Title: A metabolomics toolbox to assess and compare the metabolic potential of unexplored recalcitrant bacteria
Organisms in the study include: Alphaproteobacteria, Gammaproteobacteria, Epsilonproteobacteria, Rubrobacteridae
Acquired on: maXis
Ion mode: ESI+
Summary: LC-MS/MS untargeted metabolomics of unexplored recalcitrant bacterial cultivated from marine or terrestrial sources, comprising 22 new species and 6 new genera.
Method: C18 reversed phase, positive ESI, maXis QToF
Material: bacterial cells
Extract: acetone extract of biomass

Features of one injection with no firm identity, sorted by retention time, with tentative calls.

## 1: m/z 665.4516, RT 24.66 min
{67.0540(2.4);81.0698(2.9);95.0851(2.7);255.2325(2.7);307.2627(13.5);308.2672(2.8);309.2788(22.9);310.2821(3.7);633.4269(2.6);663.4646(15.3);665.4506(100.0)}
Mass differences fit CH4O to 633.4269. Fragments with one fitting formula: 95.0851 C7H11+, 81.0698 C6H9+, 67.0540 C5H7+.

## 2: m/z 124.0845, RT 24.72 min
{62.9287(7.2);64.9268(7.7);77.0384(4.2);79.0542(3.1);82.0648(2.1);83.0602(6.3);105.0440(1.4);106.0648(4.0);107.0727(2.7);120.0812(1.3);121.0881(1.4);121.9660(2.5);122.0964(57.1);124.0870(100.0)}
No confident match or formula.

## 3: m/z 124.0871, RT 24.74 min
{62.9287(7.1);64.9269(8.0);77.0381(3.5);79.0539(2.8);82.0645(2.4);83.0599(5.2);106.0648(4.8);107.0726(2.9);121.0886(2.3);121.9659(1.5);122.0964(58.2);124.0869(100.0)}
Ion formula probably C6H10N3+.

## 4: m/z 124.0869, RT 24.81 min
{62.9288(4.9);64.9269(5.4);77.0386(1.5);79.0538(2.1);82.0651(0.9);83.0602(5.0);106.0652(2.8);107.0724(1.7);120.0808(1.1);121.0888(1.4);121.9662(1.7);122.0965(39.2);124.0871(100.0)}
Ion formula probably C6H10N3+.

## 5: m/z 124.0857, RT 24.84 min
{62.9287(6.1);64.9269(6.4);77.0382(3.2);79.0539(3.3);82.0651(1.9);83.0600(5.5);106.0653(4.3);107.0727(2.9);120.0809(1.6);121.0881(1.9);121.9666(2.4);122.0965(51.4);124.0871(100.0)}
Fragments with one fitting formula: 83.0600 C4H7N2+, 79.0539 C6H7+, 77.0382 C6H5+.

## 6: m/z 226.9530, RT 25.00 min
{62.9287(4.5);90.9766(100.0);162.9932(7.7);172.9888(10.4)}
Reads as inorganic or metal-containing ion. This scan alone may not settle the call. Estimated probability 0.62.

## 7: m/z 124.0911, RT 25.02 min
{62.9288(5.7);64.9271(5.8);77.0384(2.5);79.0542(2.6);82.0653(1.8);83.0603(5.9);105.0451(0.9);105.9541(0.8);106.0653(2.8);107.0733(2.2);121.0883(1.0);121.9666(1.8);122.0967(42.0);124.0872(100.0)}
No annotation.

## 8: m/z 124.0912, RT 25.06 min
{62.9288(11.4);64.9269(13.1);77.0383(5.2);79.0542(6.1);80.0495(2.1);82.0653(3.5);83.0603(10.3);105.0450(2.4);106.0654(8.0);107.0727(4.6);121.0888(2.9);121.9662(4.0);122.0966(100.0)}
Not annotated.

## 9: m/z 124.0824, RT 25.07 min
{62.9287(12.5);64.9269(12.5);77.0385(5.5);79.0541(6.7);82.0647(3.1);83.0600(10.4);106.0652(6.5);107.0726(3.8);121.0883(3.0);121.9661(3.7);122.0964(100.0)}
No confident match or formula.

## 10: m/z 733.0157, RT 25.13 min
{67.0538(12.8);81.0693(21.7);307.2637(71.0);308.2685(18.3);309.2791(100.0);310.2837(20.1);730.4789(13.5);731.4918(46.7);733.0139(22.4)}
Fragments with one fitting formula: 81.0693 C6H9+, 67.0538 C5H7+.

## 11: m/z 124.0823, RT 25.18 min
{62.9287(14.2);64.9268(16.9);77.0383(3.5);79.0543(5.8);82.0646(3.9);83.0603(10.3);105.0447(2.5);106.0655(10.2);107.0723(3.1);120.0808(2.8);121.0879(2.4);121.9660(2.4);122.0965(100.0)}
No annotation.

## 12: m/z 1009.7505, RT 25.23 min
{727.4963(1.6);728.5002(0.9);799.5161(0.9) = C41H76NaO13+;1009.7502(100.0) = precursor}
C56H106NaO13+; most likely C56H106O13 as [M+Na]+. No structure assigned. This scan alone may not settle the call. Estimated probability 0.70.
Candidates for C56H106O13 [M+Na]+, with the chance of each: CCCCCCCCC=CCCCCCCCC(=O)OCCOCCOCCOCCOCCOCCOCCOCCOCCOCCOC(=O)CCCCCCCC=CCCCCCCCC (in silico): 0.13; not listed: 0.87

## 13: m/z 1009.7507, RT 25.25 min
{309.2797(0.5) = C20H37O2+;727.4953(2.1);728.4980(0.6);799.5166(1.1) = C41H76NaO13+;1009.7514(100.0) = precursor}
C56H106NaO13+; most likely C56H106O13 as [M+Na]+. No structure assigned. This scan alone may not settle the call. Estimated probability 0.70.
Candidates for C56H106O13 [M+Na]+, with the chance of each: CCCCCCCCC=CCCCCCCCC(=O)OCCOCCOCCOCCOCCOCCOCCOCCOCCOCCOC(=O)CCCCCCCC=CCCCCCCCC (in silico): 0.13; not listed: 0.87

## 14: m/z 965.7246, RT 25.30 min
{683.4687(1.4) = C36H68NaO10+;684.4764(0.5);755.4900(0.8) = C39H72NaO12+;965.7257(100.0) = precursor}
[M+Na]+ of C54H102O12; a weak lead is CCCCCCCCC=CCCCCCCCC(=O)OCCOCCOCCOCCOCCOCCOCCOCCOCCOC(=O)CCCCCCCC=CCCCCCCCC or something close to it. This scan alone may not settle the call. Estimated probability 0.66.
Candidates for C54H102O12 [M+Na]+, with the chance of each: CCCCCCCCC=CCCCCCCCC(=O)OCCOCCOCCOCCOCCOCCOCCOCCOCCOC(=O)CCCCCCCC=CCCCCCCCC: 0.66; not listed: 0.34

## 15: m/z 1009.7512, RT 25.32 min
{727.4950(1.6);728.4991(0.8);799.5158(0.9) = C41H76NaO13+;1009.7510(100.0) = precursor}
C56H106NaO13+; most likely C56H106O13 as [M+Na]+. No structure assigned. This scan alone may not settle the call. Estimated probability 0.70.
Candidates for C56H106O13 [M+Na]+, with the chance of each: CCCCCCCCC=CCCCCCCCC(=O)OCCOCCOCCOCCOCCOCCOCCOCCOCCOCCOC(=O)CCCCCCCC=CCCCCCCCC (in silico): 0.13; not listed: 0.87

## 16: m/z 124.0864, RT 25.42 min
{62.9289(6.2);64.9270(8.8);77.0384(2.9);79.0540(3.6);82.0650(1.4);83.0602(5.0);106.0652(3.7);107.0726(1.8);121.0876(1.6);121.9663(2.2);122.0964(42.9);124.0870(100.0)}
Ion formula probably C6H10N3+. This spectrum alone may not be enough to confirm it.

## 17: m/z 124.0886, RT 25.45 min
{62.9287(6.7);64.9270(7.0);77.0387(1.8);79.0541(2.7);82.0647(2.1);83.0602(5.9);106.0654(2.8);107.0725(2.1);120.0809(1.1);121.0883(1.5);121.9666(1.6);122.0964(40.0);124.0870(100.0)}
Fragments with one fitting formula: 83.0602 C4H7N2+, 79.0541 C6H7+.

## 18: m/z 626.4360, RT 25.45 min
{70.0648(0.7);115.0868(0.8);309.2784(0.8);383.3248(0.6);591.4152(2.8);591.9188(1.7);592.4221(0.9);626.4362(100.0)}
Fragments with one fitting formula: 115.0868 C5H11N2O+, 70.0648 C4H8N+. Possible markers: 70.0648 (proline immonium).

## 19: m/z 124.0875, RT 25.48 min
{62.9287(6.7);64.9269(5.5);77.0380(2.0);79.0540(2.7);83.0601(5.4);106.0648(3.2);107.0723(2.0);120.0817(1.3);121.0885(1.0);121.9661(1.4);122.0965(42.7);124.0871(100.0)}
Ion formula probably C6H10N3+.

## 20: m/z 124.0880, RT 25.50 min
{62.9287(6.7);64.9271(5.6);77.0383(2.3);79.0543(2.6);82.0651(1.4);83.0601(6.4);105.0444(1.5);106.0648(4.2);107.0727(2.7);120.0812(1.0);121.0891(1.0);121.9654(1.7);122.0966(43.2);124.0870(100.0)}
Ion formula probably C6H10N3+.

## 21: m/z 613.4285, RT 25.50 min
{283.2624(1.0) = C18H35O2+;309.2790(4.0) = C20H37O2+;310.2812(0.8);613.4282(100.0) = precursor}
C32H62NaO9+; most likely C32H62O9 as [M+Na]+. No structure assigned. This scan alone may not settle the call. Estimated probability 0.73.
Candidates for C32H62O9 [M+Na]+, with the chance of each: CCCCCCCCC=CCCCCCCCC(=O)OCCOCCOCCOCCOCCOCCOCCO (in silico): 0.15; not listed: 0.85

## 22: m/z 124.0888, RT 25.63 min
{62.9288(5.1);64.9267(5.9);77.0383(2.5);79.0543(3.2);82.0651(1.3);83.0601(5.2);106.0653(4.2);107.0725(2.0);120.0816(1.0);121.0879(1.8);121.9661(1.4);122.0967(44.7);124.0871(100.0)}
Fragments with one fitting formula: 79.0543 C6H7+.

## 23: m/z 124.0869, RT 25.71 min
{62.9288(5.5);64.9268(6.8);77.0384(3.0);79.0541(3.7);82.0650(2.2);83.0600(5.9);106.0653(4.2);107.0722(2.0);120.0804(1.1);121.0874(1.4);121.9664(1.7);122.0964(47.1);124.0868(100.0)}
Ion formula probably C6H10N3+. This spectrum alone may not be enough to confirm it.

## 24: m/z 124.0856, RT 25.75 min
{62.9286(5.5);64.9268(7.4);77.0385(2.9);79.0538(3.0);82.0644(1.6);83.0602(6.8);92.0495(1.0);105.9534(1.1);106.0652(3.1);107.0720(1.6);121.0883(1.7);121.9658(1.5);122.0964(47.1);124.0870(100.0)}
Fragments with one fitting formula: 83.0602 C4H7N2+, 79.0538 C6H7+, 77.0385 C6H5+.

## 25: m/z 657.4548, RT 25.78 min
{283.2638(1.7) = C18H35O2+;284.2677(0.5);309.2790(2.7) = C20H37O2+;310.2845(0.6);560.4386(0.5);626.4346(0.5);657.4546(100.0) = precursor}
[M+Na]+ of C34H66O10; probably CCCCCCCCC=CCCCCCCCC(=O)OCCOCCOCCOCCOCCOCCOCCOCCO or a near isomer. Estimated probability 0.71.
Candidates for C34H66O10 [M+Na]+, with the chance of each: CCCCCCCCC=CCCCCCCCC(=O)OCCOCCOCCOCCOCCOCCOCCOCCO: 0.71; not listed: 0.29

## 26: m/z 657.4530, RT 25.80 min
{283.2633(1.7) = C18H35O2+;309.2791(2.7) = C20H37O2+;310.2830(0.5);657.4540(100.0) = precursor}
[M+Na]+ of C34H66O10; probably CCCCCCCCC=CCCCCCCCC(=O)OCCOCCOCCOCCOCCOCCOCCOCCO or a near isomer. Estimated probability 0.71.
Candidates for C34H66O10 [M+Na]+, with the chance of each: CCCCCCCCC=CCCCCCCCC(=O)OCCOCCOCCOCCOCCOCCOCCOCCO: 0.71; not listed: 0.29

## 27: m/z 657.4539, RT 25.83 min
{283.2632(1.8) = C18H35O2+;309.2789(2.0) = C20H37O2+;310.2835(0.6);657.4540(100.0) = precursor}
[M+Na]+ of C34H66O10; probably CCCCCCCCC=CCCCCCCCC(=O)OCCOCCOCCOCCOCCOCCOCCOCCO or a near isomer. Estimated probability 0.71.
Candidates for C34H66O10 [M+Na]+, with the chance of each: CCCCCCCCC=CCCCCCCCC(=O)OCCOCCOCCOCCOCCOCCOCCOCCO: 0.71; not listed: 0.29

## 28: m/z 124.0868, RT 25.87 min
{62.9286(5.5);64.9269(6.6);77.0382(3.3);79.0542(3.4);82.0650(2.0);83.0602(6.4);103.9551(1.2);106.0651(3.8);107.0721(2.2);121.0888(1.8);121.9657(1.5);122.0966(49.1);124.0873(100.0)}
Ion formula probably C6H10N3+.

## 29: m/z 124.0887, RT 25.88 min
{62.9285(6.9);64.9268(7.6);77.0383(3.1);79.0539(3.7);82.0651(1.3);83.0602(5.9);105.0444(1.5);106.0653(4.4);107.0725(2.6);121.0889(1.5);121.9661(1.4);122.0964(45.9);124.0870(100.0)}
Fragments with one fitting formula: 83.0602 C4H7N2+, 79.0539 C6H7+.
